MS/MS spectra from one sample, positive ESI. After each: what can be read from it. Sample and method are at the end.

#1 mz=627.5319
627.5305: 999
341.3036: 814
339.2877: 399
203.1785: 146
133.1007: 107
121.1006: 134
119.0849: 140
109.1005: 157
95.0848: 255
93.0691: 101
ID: Tentative composition C41H71O4+. Retention 3046 s.
Assigned peaks: 93.0691 C7H9+ | 95.0848 C7H11+ | 109.1005 C8H13+ | 119.0849 C9H11+ | 121.1006 C9H13+ | 133.1007 C10H13+ | 203.1785 C15H23+ | 339.2877 C21H39O3+ | 341.3036 C21H41O3+ | 627.5305 C41H71O4+ (precursor)

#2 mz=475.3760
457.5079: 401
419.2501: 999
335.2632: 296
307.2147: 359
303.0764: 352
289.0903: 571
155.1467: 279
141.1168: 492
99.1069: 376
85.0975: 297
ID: Tentative composition C30H51O4+. A better scan would help confirm this. Some main peaks are unassigned, so the spectrum may be mixed. Retention 3041 s.

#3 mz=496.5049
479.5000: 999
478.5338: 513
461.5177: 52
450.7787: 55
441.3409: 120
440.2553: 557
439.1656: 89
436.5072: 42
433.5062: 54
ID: Tentative composition C32H66NO2+. A better scan would help confirm this. Some main peaks are unassigned, so the spectrum may be mixed. Retention 2999 s.

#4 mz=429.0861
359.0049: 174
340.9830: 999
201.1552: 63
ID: Reads as siloxane background ion. A better scan would help confirm this. Retention 3035 s.

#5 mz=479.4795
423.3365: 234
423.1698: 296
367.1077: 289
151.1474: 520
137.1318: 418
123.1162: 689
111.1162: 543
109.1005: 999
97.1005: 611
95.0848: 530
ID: Tentative composition C32H63O2+. A better scan would help confirm this. Retention 3007 s.
Assigned peaks: 95.0848 C7H11+ | 97.1005 C7H13+ | 109.1005 C8H13+ | 111.1162 C8H15+ | 123.1162 C9H15+ | 137.1318 C10H17+ | 151.1474 C11H19+

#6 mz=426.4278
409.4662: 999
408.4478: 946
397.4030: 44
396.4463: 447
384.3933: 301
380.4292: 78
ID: Tentative composition C27H56NO2+. Some main peaks are unassigned, so the spectrum may be mixed. Retention 3049 s.

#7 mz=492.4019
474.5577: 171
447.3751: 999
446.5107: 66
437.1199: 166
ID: Tentative composition C30H54NO4+. A better scan would help confirm this. Retention 3022 s.

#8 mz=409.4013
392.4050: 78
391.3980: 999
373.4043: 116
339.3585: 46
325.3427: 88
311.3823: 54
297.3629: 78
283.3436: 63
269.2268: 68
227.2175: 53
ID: Ion formula C27H53O2+; adduct and structure open. A better scan would help confirm this. Some main peaks are unassigned, so the spectrum may be mixed. Retention 3058 s.

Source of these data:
Sample origin: Homo sapiens
Instrument: LTQ Orbitrap Velos
Preparation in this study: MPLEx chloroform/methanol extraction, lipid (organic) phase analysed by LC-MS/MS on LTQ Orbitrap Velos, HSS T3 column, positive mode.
Sample: extract: MPLEx chloroform phase (lipids); time: 12 h; material: primary human microvascular endothelial cells; treatment: mock infection; method: lipidomics, positive mode, HSS T3 column, LTQ Orbitrap Velos
Title: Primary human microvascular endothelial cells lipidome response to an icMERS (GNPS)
